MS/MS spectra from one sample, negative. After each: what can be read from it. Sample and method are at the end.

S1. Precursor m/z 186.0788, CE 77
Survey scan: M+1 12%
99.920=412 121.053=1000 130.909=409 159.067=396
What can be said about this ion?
Ion C9H8N5-, likely [M-H]- of C9H9N5; structure open. (p = 0.75). RT 1118 s.
Assigned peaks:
- 159.067 = C8H7N4- (loss of HCN)
- 121.053 = C5H5N4- (loss of C4H3N)
Structure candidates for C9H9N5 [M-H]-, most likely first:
- Cc1cc(N)n2nc(C)c(C#N)c2n1 0.10
- 2-(2,7-diamino-1H-benzimidazol-4-yl)acetonitrile, N#CCc1ccc(N)c2[nH]c(N)nc12 0.04
- other 0.86

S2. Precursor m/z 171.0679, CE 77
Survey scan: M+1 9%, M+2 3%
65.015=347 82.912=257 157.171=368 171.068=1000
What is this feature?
The ion is C9H7N4-. This scan alone may not settle the call. RT 1114 s.

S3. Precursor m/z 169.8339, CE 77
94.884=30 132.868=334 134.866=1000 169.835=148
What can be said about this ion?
Likely inorganic or metal-containing ion. This scan alone may not settle the call. (p = 0.78). RT 1118 s.

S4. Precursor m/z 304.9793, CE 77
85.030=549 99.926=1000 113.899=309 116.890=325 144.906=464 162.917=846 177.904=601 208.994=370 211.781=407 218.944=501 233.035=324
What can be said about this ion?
Likely inorganic or metal-containing ion. (p = 0.80). RT 1119 s.

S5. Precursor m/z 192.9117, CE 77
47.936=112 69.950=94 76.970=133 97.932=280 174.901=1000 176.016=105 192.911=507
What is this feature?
Likely inorganic or metal-containing ion. This scan alone may not settle the call. (p = 0.78). RT 1116 s.

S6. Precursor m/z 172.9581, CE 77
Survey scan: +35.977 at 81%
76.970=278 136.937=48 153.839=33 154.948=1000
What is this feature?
Best ion formula, uncertain: C2H5O5S2-. This scan alone may not settle the call. (p = 0.87). RT 1116 s.
Assigned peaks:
- 154.948 = C2H3O4S2- (loss of H2O)
- 136.937 = C2HO3S2- (loss of 2 H2O)
- 76.970 = CHO2S- (loss of CH4O3S)

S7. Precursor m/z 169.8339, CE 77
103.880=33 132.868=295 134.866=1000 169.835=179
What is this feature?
Likely inorganic or metal-containing ion. This scan alone may not settle the call. (p = 0.78). RT 1114 s.

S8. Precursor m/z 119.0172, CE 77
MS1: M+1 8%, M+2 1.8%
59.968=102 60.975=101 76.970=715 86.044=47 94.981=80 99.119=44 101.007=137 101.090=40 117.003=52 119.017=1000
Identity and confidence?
Best ion formula, uncertain: C4H7O2S-. (p = 0.51). RT 1115 s.
Assigned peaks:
- 119.017 = C4H7O2S- (precursor)
- 101.007 = C4H5OS- (loss of H2O)
- 76.970 = CHO2S- (loss of C3H6)
- 60.975 = CHOS- (loss of C3H6O)

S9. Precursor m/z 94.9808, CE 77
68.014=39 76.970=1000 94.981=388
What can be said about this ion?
Ion CH3O3S-, likely [M-H]- of CH4O3S; structure open. This scan alone may not settle the call. (p = 0.71). RT 1119 s.
Assigned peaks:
- 94.981 = CH3O3S- (precursor)
- 76.970 = CHO2S- (loss of H2O)
Structure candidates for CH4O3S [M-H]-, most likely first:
- Methanesulfonic acid, CS(=O)(=O)O 0.29
- C=S(=O)(O)O 0.05
- hydroxymethanesulfinic acid, O=S(O)CO 0.03
- other 0.63

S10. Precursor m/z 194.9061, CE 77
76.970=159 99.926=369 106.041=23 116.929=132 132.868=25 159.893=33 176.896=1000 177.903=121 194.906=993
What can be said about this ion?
Likely inorganic or metal-containing ion. (p = 0.80). RT 1117 s.

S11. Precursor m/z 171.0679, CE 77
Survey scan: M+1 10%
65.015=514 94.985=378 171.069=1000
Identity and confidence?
Ion C9H7N4-, likely [M-H]- of C9H8N4; structure open. This scan alone may not settle the call. (p = 0.84). RT 1119 s.
Assigned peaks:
- 171.069 = C9H7N4- (precursor)
- 65.015 = C3HN2-

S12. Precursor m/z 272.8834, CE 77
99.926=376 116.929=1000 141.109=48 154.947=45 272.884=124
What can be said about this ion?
Likely inorganic or metal-containing ion. (p = 0.65). RT 1116 s.

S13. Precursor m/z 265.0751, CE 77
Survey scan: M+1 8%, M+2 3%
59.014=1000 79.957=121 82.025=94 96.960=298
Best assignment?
Ion C10H17O6S-, likely [M-H]- of C10H18O6S; structure open. This scan alone may not settle the call. (p = 0.76). RT 1121 s.
Assigned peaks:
- 96.960 = HO4S-
- 59.014 = C2H3O2-

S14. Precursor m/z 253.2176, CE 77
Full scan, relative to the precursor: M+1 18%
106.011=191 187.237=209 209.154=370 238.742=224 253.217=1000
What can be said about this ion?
Ion C16H29O2-, likely [M-H]- of C16H30O2; structure open. RT 1114 s.

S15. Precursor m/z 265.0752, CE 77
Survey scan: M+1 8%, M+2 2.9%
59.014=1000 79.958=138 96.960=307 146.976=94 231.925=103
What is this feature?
Ion C10H17O6S-, likely [M-H]- of C10H18O6S; structure open. This scan alone may not settle the call. (p = 0.78). RT 1117 s.
Assigned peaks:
- 146.976 = C4H3O4S-
- 96.960 = HO4S-
- 59.014 = C2H3O2-

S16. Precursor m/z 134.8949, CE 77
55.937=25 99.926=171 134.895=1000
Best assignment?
Likely inorganic or metal-containing ion. This scan alone may not settle the call. (p = 0.78) The spectrum may be mixed. RT 1114 s.

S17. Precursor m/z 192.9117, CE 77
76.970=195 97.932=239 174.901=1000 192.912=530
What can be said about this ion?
Likely inorganic or metal-containing ion. This scan alone may not settle the call. (p = 0.78). RT 1119 s.

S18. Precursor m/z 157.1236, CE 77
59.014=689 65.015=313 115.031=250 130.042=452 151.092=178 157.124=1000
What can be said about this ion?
Ion C9H17O2-, likely [M-H]- of C9H18O2; structure open. The spectrum may be mixed. RT 1120 s.

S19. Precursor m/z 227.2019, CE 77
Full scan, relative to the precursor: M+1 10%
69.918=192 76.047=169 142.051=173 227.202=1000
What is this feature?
The ion is C14H27O2-. RT 1121 s.

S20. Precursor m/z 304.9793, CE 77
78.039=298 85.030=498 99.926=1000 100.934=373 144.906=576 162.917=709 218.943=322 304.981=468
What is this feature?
Likely inorganic or metal-containing ion. (p = 0.80). RT 1115 s.

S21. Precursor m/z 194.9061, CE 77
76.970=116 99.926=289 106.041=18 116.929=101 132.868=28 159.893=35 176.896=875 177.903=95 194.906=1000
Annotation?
Likely inorganic or metal-containing ion. (p = 0.80). RT 1120 s.

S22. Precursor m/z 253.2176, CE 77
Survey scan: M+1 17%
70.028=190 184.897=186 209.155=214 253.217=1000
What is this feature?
Ion C16H29O2-, likely [M-H]- of C16H30O2; structure open. RT 1118 s.

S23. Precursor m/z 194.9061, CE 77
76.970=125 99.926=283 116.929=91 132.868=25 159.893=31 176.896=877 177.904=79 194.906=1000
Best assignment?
Likely inorganic or metal-containing ion. (p = 0.80). RT 1114 s.

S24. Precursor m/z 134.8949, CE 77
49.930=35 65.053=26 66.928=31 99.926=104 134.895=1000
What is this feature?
Likely inorganic or metal-containing ion. (p = 0.65) The spectrum may be mixed. RT 1118 s.

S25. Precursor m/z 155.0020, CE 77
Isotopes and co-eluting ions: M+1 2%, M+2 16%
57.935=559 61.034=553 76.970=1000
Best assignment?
Best ion formula, uncertain: C3H7O5S-. RT 1119 s.

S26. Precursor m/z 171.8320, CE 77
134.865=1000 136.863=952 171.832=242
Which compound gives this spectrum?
Likely inorganic or metal-containing ion. This scan alone may not settle the call. (p = 0.78). RT 1115 s.

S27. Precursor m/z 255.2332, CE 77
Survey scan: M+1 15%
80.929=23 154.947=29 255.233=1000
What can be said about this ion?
The ion is C16H31O2-. This scan alone may not settle the call. RT 1117 s.

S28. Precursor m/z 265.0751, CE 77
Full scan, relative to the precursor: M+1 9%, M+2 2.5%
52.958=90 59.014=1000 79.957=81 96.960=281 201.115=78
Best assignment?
Ion C10H17O6S-, likely [M-H]- of C10H18O6S; structure open. This scan alone may not settle the call. (p = 0.78). RT 1114 s.
Assigned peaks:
- 96.960 = HO4S-
- 59.014 = C2H3O2-

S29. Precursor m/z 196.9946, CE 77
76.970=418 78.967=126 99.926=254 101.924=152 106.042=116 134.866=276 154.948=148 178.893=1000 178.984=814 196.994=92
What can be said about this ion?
Likely inorganic or metal-containing ion. (p = 0.80) The spectrum may be mixed. RT 1114 s.

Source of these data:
Organism: Escherichia coli
Mass spectrometer: Thermo Orbitrap Exploris 240
Sample metadata: material: bacterial cell pellet; strain: clinical isolate; time: 0 h; dose: 4x MIC
Data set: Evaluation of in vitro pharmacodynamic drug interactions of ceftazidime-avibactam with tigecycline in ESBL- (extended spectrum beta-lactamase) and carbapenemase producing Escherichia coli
